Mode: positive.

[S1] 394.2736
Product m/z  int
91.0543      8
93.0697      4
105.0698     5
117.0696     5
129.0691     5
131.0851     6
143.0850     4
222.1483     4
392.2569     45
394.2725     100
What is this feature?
Composition C26H36NO2+; not identified further. Retention time: 7.4 min.

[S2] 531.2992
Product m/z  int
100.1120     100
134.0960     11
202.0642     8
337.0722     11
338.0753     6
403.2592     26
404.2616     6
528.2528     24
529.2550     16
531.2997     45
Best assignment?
By mass alone: 134.0960 C9H12N+, 100.1120 C6H14N+. Formula: undetermined. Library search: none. Retention time: 7.4 min.

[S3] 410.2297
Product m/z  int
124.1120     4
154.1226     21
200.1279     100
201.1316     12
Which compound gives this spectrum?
Best ion formula, uncertain: C23H33NNaO4+. Another ion of the same compound would help confirm this. (p = 0.62). Retention time: 7.4 min.
Annotated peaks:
124.1120 C8H14N+
154.1226 C9H16NO+
200.1279 C10H18NO3+

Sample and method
Species: Smenospongia (sponge)
This injection: setting: Florida Keys; method: C18 reversed phase, positive ESI, Bruker ImpactII Qq-TOF; material: frozen sponge tissue; extract: dichloromethane-methanol (1:1)
Study: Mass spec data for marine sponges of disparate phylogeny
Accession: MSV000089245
